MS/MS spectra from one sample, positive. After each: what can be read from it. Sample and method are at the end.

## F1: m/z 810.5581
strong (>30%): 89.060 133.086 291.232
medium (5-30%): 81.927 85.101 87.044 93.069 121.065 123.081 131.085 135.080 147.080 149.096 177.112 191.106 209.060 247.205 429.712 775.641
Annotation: Tentatively CCCCCCCCCc1ccc(OCCOCCOCCOCCOCCOCCOCCOCCOCCOCCOCCOCCOCCO)cc1 or a related isomer (C41H76O14, [M+NH4]+). Estimated probability 0.52. Elutes at 10.6 min.
Structure candidates for C41H76O14 [M+NH4]+, most likely first: CCCCCCCCCc1ccc(OCCOCCOCCOCCOCCOCCOCCOCCOCCOCCOCCOCCOCCO)cc1, p=23%; CCCCCCC(C)(C)c1ccc(OCCOCCOCCOCCOCCOCCOCCOCCOCCOCCOCCOCCOCCO)cc1, p=5%; CCC(C)CCC(CC)c1ccc(OCCOCCOCCOCCOCCOCCOCCOCCOCCOCCOCCOCCOCCO)cc1, p=5%; CCCCCC(C)(CC)c1ccc(OCCOCCOCCOCCOCCOCCOCCOCCOCCOCCOCCOCCOCCO)cc1, p=3%; something else, p=64%
Peak assignments: 291.232 C19H31O2+; 247.205 C17H27O+; 209.060 C14H9O2+; 191.106 C12H15O2+; 177.112 C8H17O4+; 149.096 C10H13O+; 147.080 C10H11O+; 135.080 C9H11O+; 133.086 C6H13O3+; 131.085 C10H11+; 123.081 C8H11O+; 121.065 C8H9O+; 93.069 C7H9+; 89.060 C4H9O2+; 87.044 C4H7O2+; 85.101 C6H13+

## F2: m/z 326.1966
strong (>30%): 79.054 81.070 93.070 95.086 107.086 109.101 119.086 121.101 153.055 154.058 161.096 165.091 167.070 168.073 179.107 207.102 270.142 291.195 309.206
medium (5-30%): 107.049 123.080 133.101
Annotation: Ion C17H28NO5+, likely [M+NH4]+ of C17H24O5; structure open. Estimated probability 0.83. Elutes at 9.9 min.
Peak assignments: 207.102 C12H15O3+; 179.107 C11H15O2+; 167.070 C9H11O3+; 165.091 C10H13O2+; 161.096 C11H13O+; 153.055 C8H9O3+; 133.101 C10H13+; 123.080 C8H11O+; 121.101 C9H13+; 119.086 C9H11+; 109.101 C8H13+; 107.086 C8H11+; 107.049 C7H7O+; 95.086 C7H11+; 93.070 C7H9+; 81.070 C6H9+; 79.054 C6H7+

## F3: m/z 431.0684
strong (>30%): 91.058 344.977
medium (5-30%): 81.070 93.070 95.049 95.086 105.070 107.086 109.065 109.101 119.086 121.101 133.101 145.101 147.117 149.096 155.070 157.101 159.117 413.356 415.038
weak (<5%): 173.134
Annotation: Fragments with one fitting formula: 159.117 C12H15+, 157.101 C12H13+, 155.070 C8H11O3+, 149.096 C10H13O+, 147.117 C11H15+, 145.101 C11H13+, 133.101 C10H13+, 121.101 C9H13+, 119.086 C9H11+, 109.101 C8H13+, 109.065 C7H9O+, 107.086 C8H11+, 105.070 C8H9+, 95.086 C7H11+, 95.049 C6H7O+, 93.070 C7H9+, 81.070 C6H9+. No confident formula. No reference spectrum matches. Elutes at 9.7 min.

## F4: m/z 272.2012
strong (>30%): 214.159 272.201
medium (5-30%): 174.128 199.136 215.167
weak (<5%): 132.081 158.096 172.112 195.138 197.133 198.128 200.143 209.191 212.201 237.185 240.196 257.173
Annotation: Ion formula probably C18H26NO+. Estimated probability 0.84. Elutes at 9.8 min.
Peak assignments: 272.201 C18H26NO+ precursor; 215.167 C15H21N+•; 214.159 C15H20N+ (C3H6O lost); 200.143 C14H18N+ (C4H8O lost); 199.136 C14H17N+•; 197.133 C15H17+ (C3H9NO lost); 174.128 C12H16N+ (C6H10O lost); 172.112 C12H14N+; 158.096 C11H12N+

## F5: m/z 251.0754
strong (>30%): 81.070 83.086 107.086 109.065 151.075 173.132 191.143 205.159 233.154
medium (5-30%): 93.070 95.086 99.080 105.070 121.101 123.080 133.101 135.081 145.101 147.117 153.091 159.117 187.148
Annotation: Fragments with one fitting formula: 159.117 C12H15+, 153.091 C9H13O2+, 151.075 C9H11O2+, 147.117 C11H15+, 145.101 C11H13+, 135.081 C9H11O+, 133.101 C10H13+, 123.080 C8H11O+, 121.101 C9H13+, 109.065 C7H9O+, 107.086 C8H11+, 105.070 C8H9+, 99.080 C6H11O+, 95.086 C7H11+, 93.070 C7H9+, 83.086 C6H11+, 81.070 C6H9+. No confident formula. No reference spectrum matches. Elutes at 9.0 min.

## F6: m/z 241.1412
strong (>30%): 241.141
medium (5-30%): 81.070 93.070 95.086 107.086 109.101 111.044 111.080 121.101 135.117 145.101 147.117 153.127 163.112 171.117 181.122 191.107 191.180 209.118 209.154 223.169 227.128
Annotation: Ion C11H22NaO4+, likely [M+Na]+ of C11H22O4; structure open. Another ion of the same compound would help confirm this. Estimated probability 0.75. Elutes at 9.2 min.
Peak assignments: 241.141 C11H22NaO4+ precursor; 181.122 C11H17O2+ (H5NaO2 lost); 163.112 C11H15O+ (H7NaO3 lost); 153.127 C10H17O+ (CH5NaO3 lost); 147.117 C11H15+ (H7NaO4 lost); 145.101 C11H13+ (H9NaO4 lost); 135.117 C10H15+; 121.101 C9H13+; 111.080 C7H11O+; 111.044 C6H7O2+; 109.101 C8H13+; 107.086 C8H11+; 95.086 C7H11+; 93.070 C7H9+; 81.070 C6H9+

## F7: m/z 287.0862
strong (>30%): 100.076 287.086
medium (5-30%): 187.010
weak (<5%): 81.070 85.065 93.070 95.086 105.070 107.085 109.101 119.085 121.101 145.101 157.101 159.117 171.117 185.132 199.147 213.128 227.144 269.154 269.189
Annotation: Fragments with one fitting formula: 171.117 C13H15+, 157.101 C12H13+, 145.101 C11H13+, 121.101 C9H13+, 119.085 C9H11+, 107.085 C8H11+, 105.070 C8H9+, 100.076 C5H10NO+, 95.086 C7H11+, 93.070 C7H9+, 85.065 C5H9O+, 81.070 C6H9+. No confident formula. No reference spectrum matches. Elutes at 8.8 min.

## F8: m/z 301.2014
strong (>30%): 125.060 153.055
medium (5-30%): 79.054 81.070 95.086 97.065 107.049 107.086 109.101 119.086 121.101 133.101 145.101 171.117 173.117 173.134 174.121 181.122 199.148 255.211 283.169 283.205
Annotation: Ion formula probably C16H29O5+. Estimated probability 0.57. Elutes at 10.2 min.
Peak assignments: 199.148 C15H19+; 181.122 C11H17O2+; 173.117 C9H17O3+; 171.117 C13H15+; 153.055 C8H9O3+; 145.101 C11H13+; 133.101 C10H13+; 125.060 C7H9O2+; 121.101 C9H13+; 119.086 C9H11+; 109.101 C8H13+; 107.086 C8H11+; 107.049 C7H7O+; 97.065 C6H9O+; 95.086 C7H11+; 81.070 C6H9+; 79.054 C6H7+

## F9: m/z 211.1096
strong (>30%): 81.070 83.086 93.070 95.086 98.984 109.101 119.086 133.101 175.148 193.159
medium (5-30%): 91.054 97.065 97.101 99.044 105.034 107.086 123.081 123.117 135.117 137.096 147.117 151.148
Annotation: Ion C8H20O4P+, likely [M+H]+ of C8H19O4P; structure open. Estimated probability 0.76. Elutes at 10.3 min.
Peak assignments: 123.081 C8H11O+ (H9O3P lost); 109.101 C8H13+; 107.086 C8H11+; 98.984 H4O4P+; 97.101 C7H13+; 97.065 C6H9O+; 95.086 C7H11+; 93.070 C7H9+; 91.054 C7H7+; 83.086 C6H11+; 81.070 C6H9+

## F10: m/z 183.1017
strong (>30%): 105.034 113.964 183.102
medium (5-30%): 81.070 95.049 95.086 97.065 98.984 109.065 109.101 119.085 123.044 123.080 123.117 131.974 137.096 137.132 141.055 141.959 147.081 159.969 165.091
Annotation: Ion C10H15O3+, likely [M+H]+ of C10H14O3; structure open. Estimated probability 0.83. Elutes at 9.7 min.
Peak assignments: 183.102 C10H15O3+ precursor; 165.091 C10H13O2+ (H2O lost); 147.081 C10H11O+ (2 H2O lost); 141.055 C7H9O3+ (C3H6 lost); 137.096 C9H13O+ (CH2O2 lost); 123.080 C8H11O+ (C2H4O2 lost); 123.044 C7H7O2+ (C3H8O lost); 119.085 C9H11+ (CH2O2 + H2O lost); 109.101 C8H13+ (C2H2O3 lost); 109.065 C7H9O+ (C3H6O2 lost); 105.034 C7H5O+ (C3H10O2 lost); 97.065 C6H9O+ (C4H6O2 lost); 95.086 C7H11+ (C3H4O3 lost); 95.049 C6H7O+ (C4H8O2 lost); 81.070 C6H9+

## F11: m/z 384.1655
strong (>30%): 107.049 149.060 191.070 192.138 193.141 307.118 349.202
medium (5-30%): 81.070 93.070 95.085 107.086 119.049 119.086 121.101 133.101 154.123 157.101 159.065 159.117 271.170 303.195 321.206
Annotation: Ion formula probably C18H26NO8+. Estimated probability 0.57. Elutes at 9.0 min.
Structure candidates for C18H25NO8 [M+H]+, most likely first: COC(=O)OCC(C)(C)c1cc(C(C)(C)C)c([N+](=O)[O-])cc1OC(=O)OC, p=13%; something else, p=87%
Peak assignments: 307.118 C16H19O6+ (C2H7NO2 lost); 192.138 C12H18NO+; 191.070 C11H11O3+; 159.117 C12H15+; 159.065 C7H11O4+; 157.101 C12H13+; 154.123 C9H16NO+; 149.060 C9H9O2+; 133.101 C10H13+; 121.101 C9H13+; 119.086 C9H11+; 119.049 C8H7O+; 107.086 C8H11+; 107.049 C7H7O+; 95.085 C7H11+; 93.070 C7H9+; 81.070 C6H9+

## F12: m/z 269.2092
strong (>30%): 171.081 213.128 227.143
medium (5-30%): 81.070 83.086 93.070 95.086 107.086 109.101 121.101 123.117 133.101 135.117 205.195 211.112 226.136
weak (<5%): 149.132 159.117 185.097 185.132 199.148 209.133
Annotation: Ion formula probably C14H30NaO3+. Another ion of the same compound would help confirm this. Elutes at 10.4 min.

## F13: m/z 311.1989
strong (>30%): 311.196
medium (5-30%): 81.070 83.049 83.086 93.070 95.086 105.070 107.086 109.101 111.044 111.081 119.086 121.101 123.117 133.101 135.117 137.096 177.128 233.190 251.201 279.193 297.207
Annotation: Fragments with one fitting formula: 137.096 C9H13O+, 135.117 C10H15+, 133.101 C10H13+, 123.117 C9H15+, 121.101 C9H13+, 119.086 C9H11+, 111.081 C7H11O+, 111.044 C6H7O2+, 109.101 C8H13+, 107.086 C8H11+, 105.070 C8H9+, 95.086 C7H11+, 93.070 C7H9+, 83.086 C6H11+, 83.049 C5H7O+, 81.070 C6H9+. No confident formula. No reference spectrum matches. Elutes at 10.5 min.

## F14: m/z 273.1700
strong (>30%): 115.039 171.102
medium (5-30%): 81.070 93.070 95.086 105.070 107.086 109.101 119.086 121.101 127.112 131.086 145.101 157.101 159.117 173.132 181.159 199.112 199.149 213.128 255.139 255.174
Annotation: Ion formula probably C14H25O5+. Estimated probability 0.51. Elutes at 10.0 min.
Peak assignments: 181.159 C12H21O+ (C2H4O4 lost); 173.132 C13H17+; 171.102 C9H15O3+; 159.117 C12H15+; 157.101 C12H13+; 145.101 C11H13+; 131.086 C10H11+; 127.112 C8H15O+; 121.101 C9H13+; 119.086 C9H11+; 115.039 C5H7O3+; 109.101 C8H13+; 107.086 C8H11+; 105.070 C8H9+; 95.086 C7H11+; 93.070 C7H9+; 81.070 C6H9+

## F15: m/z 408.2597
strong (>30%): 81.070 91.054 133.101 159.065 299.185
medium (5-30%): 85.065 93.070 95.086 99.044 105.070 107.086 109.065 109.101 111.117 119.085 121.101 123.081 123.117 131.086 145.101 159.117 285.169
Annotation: Formula candidates: C19H38NO8+ (95% of fragment height). Top candidate: [M+NH4]+ of C19H34O8. Assuming C19H38NO8+: assigned ions: 299.185 C16H27O5+, 159.117 C12H15+, 159.065 C7H11O4+, 145.101 C11H13+, 133.101 C10H13+, 131.086 C10H11+, 123.117 C9H15+, 123.081 C8H11O+, 121.101 C9H13+, 119.085 C9H11+, 111.117 C8H15+, 109.101 C8H13+, 109.065 C7H9O+, 107.086 C8H11+, 105.070 C8H9+, 99.044 C5H7O2+, 95.086 C7H11+, 93.070 C7H9+, 91.054 C7H7+, 85.065 C5H9O+, 81.070 C6H9+. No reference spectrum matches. Elutes at 10.1 min.

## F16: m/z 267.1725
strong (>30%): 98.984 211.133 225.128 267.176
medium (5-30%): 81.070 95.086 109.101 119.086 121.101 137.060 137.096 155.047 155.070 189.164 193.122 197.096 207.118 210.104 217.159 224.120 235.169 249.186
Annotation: Fragments with one fitting formula: 137.096 C9H13O+, 137.060 C8H9O2+, 121.101 C9H13+, 119.086 C9H11+, 109.101 C8H13+, 95.086 C7H11+, 81.070 C6H9+. No confident formula. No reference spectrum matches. Elutes at 10.3 min.

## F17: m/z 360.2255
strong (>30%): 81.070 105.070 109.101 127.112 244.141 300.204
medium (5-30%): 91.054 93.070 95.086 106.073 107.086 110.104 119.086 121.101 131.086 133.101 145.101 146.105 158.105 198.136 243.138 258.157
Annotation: Composition C22H31O4+; not identified further. What was isolated is the M+1 isotope of that ion. Estimated probability 0.98. Elutes at 10.6 min.

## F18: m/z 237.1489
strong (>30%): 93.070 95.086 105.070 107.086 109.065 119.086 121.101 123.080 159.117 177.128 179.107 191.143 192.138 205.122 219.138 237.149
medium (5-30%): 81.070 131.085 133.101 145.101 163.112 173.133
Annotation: Ion C14H21O3+, likely [M+H]+ of C14H20O3; structure open. Estimated probability 0.86. Elutes at 8.5 min.
Peak assignments: 237.149 C14H21O3+ precursor; 219.138 C14H19O2+ (H2O lost); 205.122 C13H17O2+ (CH4O lost); 191.143 C13H19O+ (CH2O2 lost); 179.107 C11H15O2+ (C3H6O lost); 177.128 C12H17O+ (C2H4O2 lost); 173.133 C13H17+ (CH2O2 + H2O lost); 163.112 C11H15O+ (C3H6O2 lost); 159.117 C12H15+ (C2H6O3 lost); 145.101 C11H13+ (C3H8O3 lost); 133.101 C10H13+; 131.085 C10H11+; 123.080 C8H11O+; 121.101 C9H13+; 119.086 C9H11+; 109.065 C7H9O+; 107.086 C8H11+; 105.070 C8H9+; 95.086 C7H11+; 93.070 C7H9+; 81.070 C6H9+

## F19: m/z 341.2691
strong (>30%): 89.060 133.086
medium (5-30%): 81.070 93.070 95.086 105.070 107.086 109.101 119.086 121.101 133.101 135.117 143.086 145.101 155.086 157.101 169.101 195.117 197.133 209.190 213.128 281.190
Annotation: Tentatively 3-[(Z)-tetradec-9-enoyl]oxyhexanoic acid, CCCCC=CCCCCCCCC(=O)OC(CCC)CC(=O)O or a related isomer (C20H36O4, [M+H]+). Estimated probability 0.51. Elutes at 9.7 min.
Structure candidates for C20H36O4 [M+H]+, most likely first: 3-[(Z)-tetradec-9-enoyl]oxyhexanoic acid, CCCCC=CCCCCCCCC(=O)OC(CCC)CC(=O)O, p=19%; something else, p=81%
Peak assignments: 209.190 C14H25O+; 169.101 C13H13+; 157.101 C12H13+; 155.086 C12H11+; 145.101 C11H13+; 143.086 C11H11+; 135.117 C10H15+; 133.101 C10H13+; 121.101 C9H13+; 119.086 C9H11+; 109.101 C8H13+; 107.086 C8H11+; 105.070 C8H9+; 95.086 C7H11+; 93.070 C7H9+; 81.070 C6H9+

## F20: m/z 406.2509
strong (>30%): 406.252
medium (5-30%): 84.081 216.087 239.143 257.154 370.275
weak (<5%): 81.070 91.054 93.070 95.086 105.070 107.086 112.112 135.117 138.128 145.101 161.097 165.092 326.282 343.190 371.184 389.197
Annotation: Neutral losses: HCl to 370.275. Fragments with one fitting formula: 165.092 C10H13O2+, 145.101 C11H13+, 138.128 C9H16N+, 135.117 C10H15+, 112.112 C7H14N+, 107.086 C8H11+, 105.070 C8H9+, 95.086 C7H11+, 93.070 C7H9+, 91.054 C7H7+, 84.081 C5H10N+, 81.070 C6H9+. Formula candidates: C24H37ClNO2+ (76% of fragment height). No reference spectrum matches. Elutes at 8.7 min.

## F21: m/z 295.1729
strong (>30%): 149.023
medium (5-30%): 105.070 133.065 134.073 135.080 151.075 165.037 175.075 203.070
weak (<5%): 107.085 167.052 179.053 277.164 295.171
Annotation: Ion formula probably C17H27O2S+. This scan alone may not settle the call. Much of the strong signal is not assigned to this ion. Elutes at 9.3 min.

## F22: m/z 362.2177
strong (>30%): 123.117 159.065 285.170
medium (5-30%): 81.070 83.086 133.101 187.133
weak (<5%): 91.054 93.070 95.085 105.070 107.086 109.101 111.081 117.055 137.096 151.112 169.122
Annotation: Ion formula probably C17H32NO7+. Elutes at 9.2 min.
Peak assignments: 285.170 C15H25O5+ (C2H7NO2 lost); 187.133 C10H19O3+; 169.122 C10H17O2+; 159.065 C7H11O4+; 151.112 C10H15O+; 133.101 C10H13+; 123.117 C9H15+; 93.070 C7H9+; 83.086 C6H11+; 81.070 C6H9+

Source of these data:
Source given for the study: environmental samples
Mass spectrometer: Q Exactive
Preparation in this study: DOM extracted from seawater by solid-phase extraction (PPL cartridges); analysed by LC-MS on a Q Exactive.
Setting: coral reef
Method: Q Exactive LC-MS
Material: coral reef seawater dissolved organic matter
Extract: solid-phase extraction (PPL)
Dataset: DOM - Curacao Coral Reef
Keywords: DOM, Coral Reef, Curacao, non-targted Metabolomics
